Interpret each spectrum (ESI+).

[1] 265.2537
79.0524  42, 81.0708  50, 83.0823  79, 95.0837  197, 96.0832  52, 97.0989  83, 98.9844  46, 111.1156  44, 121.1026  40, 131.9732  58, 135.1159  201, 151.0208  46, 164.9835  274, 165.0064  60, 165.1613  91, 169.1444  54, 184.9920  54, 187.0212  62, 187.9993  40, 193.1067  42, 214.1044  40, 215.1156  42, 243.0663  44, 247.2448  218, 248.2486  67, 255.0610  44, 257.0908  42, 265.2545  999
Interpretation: Best ion formula, uncertain: C18H33O+. Observed at 9.6 min.

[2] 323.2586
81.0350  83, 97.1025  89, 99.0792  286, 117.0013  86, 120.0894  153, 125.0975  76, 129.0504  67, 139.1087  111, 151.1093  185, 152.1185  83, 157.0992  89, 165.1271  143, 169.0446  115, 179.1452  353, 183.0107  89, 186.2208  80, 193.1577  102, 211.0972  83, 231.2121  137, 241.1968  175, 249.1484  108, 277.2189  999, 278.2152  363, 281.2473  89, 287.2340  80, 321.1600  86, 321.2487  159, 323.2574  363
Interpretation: C20H35O3+; most likely C20H34O3 as [M+H]+. No structure assigned. Observed at 9.7 min.

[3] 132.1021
86.0954  440 "C5H12N+ (loss of CH2O2)", 87.0994  57, 90.0557  46 "C3H8NO2+ (loss of C3H6)", 113.9627  37, 121.9684  25, 132.1019  999 "C6H14NO2+ (precursor)"
Interpretation: Tentatively Leucine, CC(C)CC(N)C(=O)O or a related isomer (C6H13NO2, [M+H]+). Likely class: Carboxylic acids and derivatives. Estimated probability 0.61. Observed at 9.7 min.
Chance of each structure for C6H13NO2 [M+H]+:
- Leucine, CC(C)CC(N)C(=O)O 0.61
- Isoleucine, CCC(C)C(N)C(=O)O 0.07
- not listed 0.32

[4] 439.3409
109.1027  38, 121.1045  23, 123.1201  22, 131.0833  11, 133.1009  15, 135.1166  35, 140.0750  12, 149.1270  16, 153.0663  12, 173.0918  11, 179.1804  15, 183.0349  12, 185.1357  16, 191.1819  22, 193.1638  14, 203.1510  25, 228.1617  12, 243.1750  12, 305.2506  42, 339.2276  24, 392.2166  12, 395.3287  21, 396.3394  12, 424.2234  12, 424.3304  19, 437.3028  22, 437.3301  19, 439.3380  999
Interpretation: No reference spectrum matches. No formula scored well. Low-mass fragments fit 173.0918 C7H13N2O3+, 135.1166 C10H15+, 133.1009 C10H13+. Observed at 9.7 min.

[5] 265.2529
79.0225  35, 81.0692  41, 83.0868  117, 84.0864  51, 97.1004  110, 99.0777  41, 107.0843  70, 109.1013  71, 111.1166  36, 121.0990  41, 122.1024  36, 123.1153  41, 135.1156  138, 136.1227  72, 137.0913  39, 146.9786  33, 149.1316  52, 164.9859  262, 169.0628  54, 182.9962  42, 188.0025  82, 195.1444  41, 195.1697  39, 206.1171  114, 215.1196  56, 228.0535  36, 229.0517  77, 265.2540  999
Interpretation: Best ion formula, uncertain: C18H33O+. Observed at 9.6 min.

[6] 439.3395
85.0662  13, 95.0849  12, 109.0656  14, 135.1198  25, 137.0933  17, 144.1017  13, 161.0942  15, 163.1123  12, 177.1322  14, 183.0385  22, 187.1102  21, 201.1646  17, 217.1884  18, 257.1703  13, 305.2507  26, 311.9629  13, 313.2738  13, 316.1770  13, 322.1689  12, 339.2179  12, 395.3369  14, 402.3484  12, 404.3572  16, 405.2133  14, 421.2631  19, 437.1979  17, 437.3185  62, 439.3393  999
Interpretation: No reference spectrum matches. No formula scored well. Low-mass fragments fit 163.1123 C11H15O+, 109.0656 C7H9O+, 95.0849 C7H11+. Observed at 9.7 min.

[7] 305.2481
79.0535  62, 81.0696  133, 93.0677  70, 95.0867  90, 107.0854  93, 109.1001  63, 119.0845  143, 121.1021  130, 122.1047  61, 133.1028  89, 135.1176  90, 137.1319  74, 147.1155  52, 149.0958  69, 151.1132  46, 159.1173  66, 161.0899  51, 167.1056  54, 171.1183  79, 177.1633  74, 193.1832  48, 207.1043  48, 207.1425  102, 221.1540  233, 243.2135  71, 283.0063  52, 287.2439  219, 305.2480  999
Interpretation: Composition C20H33O2+; not identified further. Observed at 9.7 min.

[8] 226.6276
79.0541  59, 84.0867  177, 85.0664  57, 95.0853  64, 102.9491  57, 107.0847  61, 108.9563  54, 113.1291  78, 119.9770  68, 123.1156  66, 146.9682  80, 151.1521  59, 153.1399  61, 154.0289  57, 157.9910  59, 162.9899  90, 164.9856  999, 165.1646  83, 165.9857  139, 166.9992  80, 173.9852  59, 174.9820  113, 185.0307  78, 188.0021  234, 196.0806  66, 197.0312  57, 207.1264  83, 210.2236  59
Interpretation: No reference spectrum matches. No formula scored well. Observed at 9.6 min.

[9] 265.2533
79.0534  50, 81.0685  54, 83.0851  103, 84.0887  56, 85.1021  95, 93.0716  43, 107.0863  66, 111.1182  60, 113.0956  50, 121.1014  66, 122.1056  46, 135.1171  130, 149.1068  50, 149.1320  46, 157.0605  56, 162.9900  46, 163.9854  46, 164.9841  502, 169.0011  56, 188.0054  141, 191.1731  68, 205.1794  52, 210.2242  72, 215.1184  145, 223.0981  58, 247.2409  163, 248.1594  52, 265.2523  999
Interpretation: Best ion formula, uncertain: C18H33O+. Observed at 9.6 min.

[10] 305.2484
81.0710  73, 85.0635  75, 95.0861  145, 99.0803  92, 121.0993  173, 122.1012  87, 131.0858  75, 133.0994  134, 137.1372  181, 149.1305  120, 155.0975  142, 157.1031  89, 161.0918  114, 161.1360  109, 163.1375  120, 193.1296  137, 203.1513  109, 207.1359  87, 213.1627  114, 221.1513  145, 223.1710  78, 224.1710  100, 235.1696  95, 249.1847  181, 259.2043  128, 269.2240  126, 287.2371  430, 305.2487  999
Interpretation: Composition C20H33O2+; not identified further. Observed at 9.7 min.

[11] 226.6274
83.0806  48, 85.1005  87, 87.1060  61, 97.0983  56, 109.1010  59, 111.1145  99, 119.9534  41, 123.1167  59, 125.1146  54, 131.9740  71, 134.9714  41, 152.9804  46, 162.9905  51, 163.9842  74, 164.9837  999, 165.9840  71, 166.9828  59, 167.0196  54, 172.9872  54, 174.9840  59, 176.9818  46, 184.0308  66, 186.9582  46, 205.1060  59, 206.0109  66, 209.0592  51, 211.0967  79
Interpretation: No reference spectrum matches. No formula scored well. Observed at 9.6 min.

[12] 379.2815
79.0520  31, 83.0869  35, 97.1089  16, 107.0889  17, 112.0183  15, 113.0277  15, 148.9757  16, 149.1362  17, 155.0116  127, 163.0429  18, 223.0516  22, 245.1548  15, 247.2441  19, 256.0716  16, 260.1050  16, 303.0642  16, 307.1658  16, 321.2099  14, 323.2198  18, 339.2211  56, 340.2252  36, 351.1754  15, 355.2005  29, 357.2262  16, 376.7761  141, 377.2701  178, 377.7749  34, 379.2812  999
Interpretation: Best ion formula, uncertain: C21H40NaO4+. Observed at 9.6 min.

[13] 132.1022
85.9683  29, 86.0975  725 "C5H12N+ (loss of CH2O2)", 113.9604  170, 115.9626  60, 132.1015  999 "C6H14NO2+ (precursor)"
Interpretation: Tentatively Leucine, CC(C)CC(N)C(=O)O or a related isomer (C6H13NO2, [M+H]+). Likely class: Carboxylic acids and derivatives. Estimated probability 0.55. Observed at 9.7 min.
Chance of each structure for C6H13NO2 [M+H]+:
- Leucine, CC(C)CC(N)C(=O)O 0.55
- Isoleucine, CCC(C)C(N)C(=O)O 0.06
- not listed 0.39

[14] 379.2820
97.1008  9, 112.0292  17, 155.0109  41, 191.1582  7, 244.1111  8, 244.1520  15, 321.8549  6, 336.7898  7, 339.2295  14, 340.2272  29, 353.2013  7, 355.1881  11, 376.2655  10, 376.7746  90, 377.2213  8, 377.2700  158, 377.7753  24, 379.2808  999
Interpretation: Composition C21H40NaO4+; not identified further. Another ion of the same compound would help confirm this. Observed at 9.6 min.

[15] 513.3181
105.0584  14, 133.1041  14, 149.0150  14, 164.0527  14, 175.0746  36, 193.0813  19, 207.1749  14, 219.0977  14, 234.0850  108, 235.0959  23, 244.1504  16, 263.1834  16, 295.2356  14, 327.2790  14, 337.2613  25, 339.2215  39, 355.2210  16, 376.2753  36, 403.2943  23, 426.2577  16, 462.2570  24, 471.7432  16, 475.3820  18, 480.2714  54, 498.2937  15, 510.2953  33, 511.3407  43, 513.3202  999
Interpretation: Best ion formula, uncertain: C29H46NaO6+. This scan alone may not settle the call. Observed at 9.7 min.

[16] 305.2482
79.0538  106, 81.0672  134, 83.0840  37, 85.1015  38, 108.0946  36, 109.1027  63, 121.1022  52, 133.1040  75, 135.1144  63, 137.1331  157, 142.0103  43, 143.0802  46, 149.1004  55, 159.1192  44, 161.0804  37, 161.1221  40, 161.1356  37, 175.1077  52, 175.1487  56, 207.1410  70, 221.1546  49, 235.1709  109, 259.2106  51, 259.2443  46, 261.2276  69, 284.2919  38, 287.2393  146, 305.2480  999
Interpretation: Composition C20H33O2+; not identified further. Observed at 9.7 min.

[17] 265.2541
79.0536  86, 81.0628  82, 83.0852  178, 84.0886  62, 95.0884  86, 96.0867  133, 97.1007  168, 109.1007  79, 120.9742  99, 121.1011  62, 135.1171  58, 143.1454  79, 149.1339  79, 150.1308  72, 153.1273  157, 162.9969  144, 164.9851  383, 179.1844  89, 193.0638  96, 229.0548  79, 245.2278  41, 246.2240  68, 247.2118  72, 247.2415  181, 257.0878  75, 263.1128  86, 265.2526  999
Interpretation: Composition C18H33O+; not identified further. This scan alone may not settle the call. Observed at 9.7 min.

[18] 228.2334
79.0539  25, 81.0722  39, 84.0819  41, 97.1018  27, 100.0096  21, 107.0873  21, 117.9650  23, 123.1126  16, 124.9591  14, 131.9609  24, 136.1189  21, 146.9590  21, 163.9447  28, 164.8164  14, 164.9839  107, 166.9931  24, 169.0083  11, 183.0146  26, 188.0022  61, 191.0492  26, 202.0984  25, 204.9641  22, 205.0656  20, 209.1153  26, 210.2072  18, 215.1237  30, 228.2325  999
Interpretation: Best ion formula, uncertain: C14H30NO+. This scan alone may not settle the call. Observed at 9.7 min.

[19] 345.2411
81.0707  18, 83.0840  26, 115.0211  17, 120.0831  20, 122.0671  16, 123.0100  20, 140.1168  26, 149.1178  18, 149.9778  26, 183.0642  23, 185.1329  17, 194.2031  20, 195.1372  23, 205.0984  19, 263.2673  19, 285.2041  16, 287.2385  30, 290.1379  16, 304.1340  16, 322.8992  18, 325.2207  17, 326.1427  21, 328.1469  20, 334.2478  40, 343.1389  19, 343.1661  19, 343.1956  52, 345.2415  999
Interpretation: Best ion formula, uncertain: C20H34NaO3+. Another ion of the same compound would help confirm this. Observed at 9.7 min.

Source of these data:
Organism or sample type: Mus musculus
Instrument: maXis
Study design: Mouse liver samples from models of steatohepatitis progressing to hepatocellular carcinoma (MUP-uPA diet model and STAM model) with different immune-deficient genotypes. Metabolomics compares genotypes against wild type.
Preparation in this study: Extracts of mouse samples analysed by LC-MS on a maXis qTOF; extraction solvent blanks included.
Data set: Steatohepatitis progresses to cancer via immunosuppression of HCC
